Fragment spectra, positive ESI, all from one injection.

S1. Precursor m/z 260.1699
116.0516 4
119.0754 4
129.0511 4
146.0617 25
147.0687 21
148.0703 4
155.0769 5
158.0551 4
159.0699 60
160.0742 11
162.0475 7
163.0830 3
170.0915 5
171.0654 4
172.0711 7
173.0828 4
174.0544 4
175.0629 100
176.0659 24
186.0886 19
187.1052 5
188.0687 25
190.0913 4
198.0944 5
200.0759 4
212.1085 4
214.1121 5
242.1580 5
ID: Reads as calcium adduct ion (CaC15H26N+). (p = 0.82). Observed at 3.5 min.

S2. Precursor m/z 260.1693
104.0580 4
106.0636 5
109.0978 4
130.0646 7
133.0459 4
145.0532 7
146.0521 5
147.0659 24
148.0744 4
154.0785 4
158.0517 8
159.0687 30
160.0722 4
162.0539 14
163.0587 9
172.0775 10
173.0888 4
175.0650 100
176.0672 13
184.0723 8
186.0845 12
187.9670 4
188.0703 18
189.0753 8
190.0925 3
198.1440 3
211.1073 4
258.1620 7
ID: Reads as calcium adduct ion (CaC15H26N+). A better scan would help confirm this. (p = 0.68). Observed at 3.5 min.

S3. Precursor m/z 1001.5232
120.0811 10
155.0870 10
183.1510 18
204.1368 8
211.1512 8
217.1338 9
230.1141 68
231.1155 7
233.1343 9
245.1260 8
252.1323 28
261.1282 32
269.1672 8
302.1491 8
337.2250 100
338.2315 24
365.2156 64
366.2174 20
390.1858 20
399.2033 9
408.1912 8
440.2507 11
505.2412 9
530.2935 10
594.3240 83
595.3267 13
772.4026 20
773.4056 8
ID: Best ion formula, uncertain: C50H69N10O12+. A better scan would help confirm this. (p = 0.66). Observed at 2.9 min.
Candidates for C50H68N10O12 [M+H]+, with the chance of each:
  CCC(C)C(NC(=O)C1CCCN1C(=O)CNC(=O)C1CCCN1C(=O)C(Cc1ccccc1)NC(=O)C1CCCN1C(=O)C(N)Cc1ccc(O)cc1)C(=O)N1CCCC1C(=O)NC(CC(N)=O)C(=O)O: 0.13
  not listed: 0.87
Assigned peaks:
  217.1338 C13H17N2O+
  183.1510 C10H19N2O+
  120.0811 C8H10N+

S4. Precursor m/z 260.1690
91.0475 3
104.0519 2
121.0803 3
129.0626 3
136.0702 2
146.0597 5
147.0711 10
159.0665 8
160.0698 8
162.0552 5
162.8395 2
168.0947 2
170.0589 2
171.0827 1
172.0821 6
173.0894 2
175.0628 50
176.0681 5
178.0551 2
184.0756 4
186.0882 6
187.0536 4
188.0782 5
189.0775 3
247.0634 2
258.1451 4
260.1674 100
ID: Reads as calcium adduct ion (CaC15H26N+). A better scan would help confirm this. (p = 0.80). Observed at 3.3 min.

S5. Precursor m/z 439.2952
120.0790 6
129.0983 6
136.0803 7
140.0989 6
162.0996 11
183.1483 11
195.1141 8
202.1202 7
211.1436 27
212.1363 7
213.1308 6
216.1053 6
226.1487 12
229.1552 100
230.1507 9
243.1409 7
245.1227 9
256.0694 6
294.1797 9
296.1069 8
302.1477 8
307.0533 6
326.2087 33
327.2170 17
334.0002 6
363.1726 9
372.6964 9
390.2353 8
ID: Best ion formula, uncertain: C22H39N4O5+. A better scan would help confirm this. (p = 0.68). Observed at 2.9 min.
Assigned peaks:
  390.2353 C21H32N3O4+ (CH7NO lost)
  294.1797 C15H24N3O3+
  245.1227 C9H17N4O4+
  230.1507 C10H20N3O3+
  229.1552 C11H21N2O3+
  211.1436 C11H19N2O2+
  195.1141 C10H15N2O2+
  183.1483 C10H19N2O+
  120.0790 C8H10N+

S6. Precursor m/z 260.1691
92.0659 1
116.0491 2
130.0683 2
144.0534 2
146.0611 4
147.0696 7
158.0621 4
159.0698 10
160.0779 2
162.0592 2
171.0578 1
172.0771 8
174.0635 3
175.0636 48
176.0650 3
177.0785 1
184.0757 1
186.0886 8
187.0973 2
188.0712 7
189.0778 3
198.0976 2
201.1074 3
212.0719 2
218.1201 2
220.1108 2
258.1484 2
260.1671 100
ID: Reads as calcium adduct ion (CaC15H26N+). (p = 0.82). Observed at 3.3 min.

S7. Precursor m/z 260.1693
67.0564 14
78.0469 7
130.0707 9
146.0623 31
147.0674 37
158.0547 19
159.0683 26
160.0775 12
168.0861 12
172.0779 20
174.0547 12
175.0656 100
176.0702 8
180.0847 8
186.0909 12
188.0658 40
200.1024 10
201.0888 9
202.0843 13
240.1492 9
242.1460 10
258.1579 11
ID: Reads as calcium adduct ion (CaC15H26N+). A better scan would help confirm this. (p = 0.69). Observed at 3.2 min.

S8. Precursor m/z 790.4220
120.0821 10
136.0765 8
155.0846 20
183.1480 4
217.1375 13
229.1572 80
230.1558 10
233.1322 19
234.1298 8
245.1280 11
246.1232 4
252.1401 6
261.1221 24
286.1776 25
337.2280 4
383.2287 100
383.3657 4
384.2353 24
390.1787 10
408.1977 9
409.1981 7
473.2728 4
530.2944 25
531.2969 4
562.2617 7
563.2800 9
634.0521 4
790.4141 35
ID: [M+H]+ of C41H55N7O9; probably CCC(C)C(NC(=O)C1CCCN1C(=O)CNC(=O)C1CCCN1C(=O)C(Cc1ccccc1)NC(=O)C1CCCN1C(=O)C(N)Cc1ccc(O)cc1)C(=O)O or a near isomer. (p = 0.71). Observed at 3.0 min.
Candidates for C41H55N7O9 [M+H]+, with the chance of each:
  CCC(C)C(NC(=O)C1CCCN1C(=O)CNC(=O)C1CCCN1C(=O)C(Cc1ccccc1)NC(=O)C1CCCN1C(=O)C(N)Cc1ccc(O)cc1)C(=O)O: 0.71
  not listed: 0.29
Assigned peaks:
  790.4141 C41H56N7O9+ (precursor)
  337.2280 C22H29N2O+
  246.1232 C13H16N3O2+
  245.1280 C14H17N2O2+
  233.1322 C18H17+
  230.1558 C15H20NO+
  183.1480 C10H19N2O+
  155.0846 C12H11+
  136.0765 C8H10NO+
  120.0821 C8H10N+

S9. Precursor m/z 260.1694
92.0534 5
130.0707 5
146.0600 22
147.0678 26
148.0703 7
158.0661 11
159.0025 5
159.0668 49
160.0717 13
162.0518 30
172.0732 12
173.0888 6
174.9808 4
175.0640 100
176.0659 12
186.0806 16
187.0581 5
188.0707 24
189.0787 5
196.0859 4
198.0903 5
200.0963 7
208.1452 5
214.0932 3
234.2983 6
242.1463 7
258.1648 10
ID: Reads as calcium adduct ion (CaC15H26N+). (p = 0.70). Observed at 3.4 min.

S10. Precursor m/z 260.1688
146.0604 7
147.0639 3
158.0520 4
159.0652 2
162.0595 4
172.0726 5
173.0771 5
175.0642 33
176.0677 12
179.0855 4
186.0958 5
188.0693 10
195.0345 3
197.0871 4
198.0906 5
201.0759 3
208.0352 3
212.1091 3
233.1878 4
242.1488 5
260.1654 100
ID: Reads as calcium adduct ion (CaC15H26N+). A better scan would help confirm this. (p = 0.63). Observed at 3.1 min.

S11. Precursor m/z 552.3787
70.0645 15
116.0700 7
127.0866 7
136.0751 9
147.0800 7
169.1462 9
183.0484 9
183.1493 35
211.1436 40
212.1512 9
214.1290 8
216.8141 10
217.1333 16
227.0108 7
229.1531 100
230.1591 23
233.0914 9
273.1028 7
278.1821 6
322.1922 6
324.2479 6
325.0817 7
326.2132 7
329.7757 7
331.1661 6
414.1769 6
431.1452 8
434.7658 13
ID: Best ion formula, uncertain: C28H50N5O6+. (p = 0.58). Observed at 3.0 min.
Candidates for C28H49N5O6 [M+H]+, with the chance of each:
  CCC(C)C(N)C(=O)N1CCCC1C(=O)NC(C(=O)N1CCCC1C(=O)NC(C(=O)O)C(C)CC)C(C)CC (in silico): 0.15
  not listed: 0.85
Assigned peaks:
  324.2479 C14H34N3O5+
  278.1821 C10H24N5O4+
  273.1028 C18H13N2O+
  233.0914 C12H13N2O3+
  229.1531 C11H21N2O3+
  217.1333 C13H17N2O+
  214.1290 C8H16N5O2+
  212.1512 C9H18N5O+
  211.1436 C11H19N2O2+
  183.1493 C10H19N2O+
  147.0800 C10H11O+
  136.0751 C8H10NO+
  127.0866 C6H11N2O+
  116.0700 C5H10NO2+
  70.0645 C4H8N+

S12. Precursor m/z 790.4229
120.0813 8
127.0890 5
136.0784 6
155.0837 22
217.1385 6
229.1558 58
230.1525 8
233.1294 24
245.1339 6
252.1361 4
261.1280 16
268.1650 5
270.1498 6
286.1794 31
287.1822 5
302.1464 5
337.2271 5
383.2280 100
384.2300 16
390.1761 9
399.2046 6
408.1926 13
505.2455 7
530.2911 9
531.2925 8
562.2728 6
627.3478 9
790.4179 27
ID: Best ion formula, uncertain: C41H56N7O9+. A better scan would help confirm this. (p = 0.59). Observed at 3.1 min.
Candidates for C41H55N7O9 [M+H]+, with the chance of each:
  CCC(C)C(NC(=O)C1CCCN1C(=O)CNC(=O)C1CCCN1C(=O)C(Cc1ccccc1)NC(=O)C1CCCN1C(=O)C(N)Cc1ccc(O)cc1)C(=O)O: 0.36
  not listed: 0.64
Assigned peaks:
  790.4179 C41H56N7O9+ (precursor)
  268.1650 C13H22N3O3+
  233.1294 C13H17N2O2+
  229.1558 C11H21N2O3+
  217.1385 C7H17N6O2+
  155.0837 C12H11+
  120.0813 C8H10N+

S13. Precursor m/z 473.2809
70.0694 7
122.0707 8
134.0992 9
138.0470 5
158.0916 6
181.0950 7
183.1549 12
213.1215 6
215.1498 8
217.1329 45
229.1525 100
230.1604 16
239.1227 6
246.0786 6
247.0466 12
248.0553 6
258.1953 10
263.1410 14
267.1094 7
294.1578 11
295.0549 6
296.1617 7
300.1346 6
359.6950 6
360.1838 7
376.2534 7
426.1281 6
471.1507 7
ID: Ion C25H37N4O5+, likely [M+H]+ of C25H36N4O5; structure open. A better scan would help confirm this. (p = 0.82). Observed at 2.9 min.
Candidates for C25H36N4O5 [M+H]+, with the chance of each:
  CCC(C)C(NC(=O)C1CCCN1C(=O)C(Cc1ccccc1)NC(=O)C1CCCN1)C(=O)O (in silico): 0.15
  CC(C)CC(NC(=O)C1CCCN1C(=O)C(Cc1ccccc1)NC(=O)C1CCCN1)C(=O)O (in silico): 0.03
  not listed: 0.82
Assigned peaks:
  300.1346 C16H18N3O3+
  294.1578 C18H20N3O+
  267.1094 C11H15N4O4+
  258.1953 C16H24N3+
  248.0553 C12H10NO5+
  247.0466 C10H7N4O4+
  229.1525 C11H21N2O3+
  217.1329 C13H17N2O+
  215.1498 C9H19N4O2+
  158.0916 C6H12N3O2+
  122.0707 C6H8N3+

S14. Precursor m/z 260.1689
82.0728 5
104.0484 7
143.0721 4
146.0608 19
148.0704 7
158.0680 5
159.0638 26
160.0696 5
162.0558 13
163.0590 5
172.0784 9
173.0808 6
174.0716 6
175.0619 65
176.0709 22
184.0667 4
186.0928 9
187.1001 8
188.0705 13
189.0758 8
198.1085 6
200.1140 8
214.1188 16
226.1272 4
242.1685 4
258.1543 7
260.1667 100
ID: Reads as calcium adduct ion (CaC15H26N+). A better scan would help confirm this. (p = 0.68). Observed at 3.2 min.

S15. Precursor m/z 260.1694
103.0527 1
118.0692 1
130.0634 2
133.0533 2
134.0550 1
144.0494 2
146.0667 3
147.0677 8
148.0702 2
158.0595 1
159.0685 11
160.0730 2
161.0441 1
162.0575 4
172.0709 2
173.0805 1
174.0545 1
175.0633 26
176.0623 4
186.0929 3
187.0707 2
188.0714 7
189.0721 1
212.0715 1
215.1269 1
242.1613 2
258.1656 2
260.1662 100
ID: Reads as calcium adduct ion (CaC15H26N+). A better scan would help confirm this. (p = 0.66). Observed at 3.5 min.

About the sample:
Organism: Pseudomonas aeruginosa
Acquired on: microTOF LC
Study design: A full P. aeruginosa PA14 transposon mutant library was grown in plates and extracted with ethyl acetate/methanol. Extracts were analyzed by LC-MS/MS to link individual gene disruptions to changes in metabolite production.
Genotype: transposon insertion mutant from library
Strain: PA14
Extract: ethyl acetate/methanol
Title: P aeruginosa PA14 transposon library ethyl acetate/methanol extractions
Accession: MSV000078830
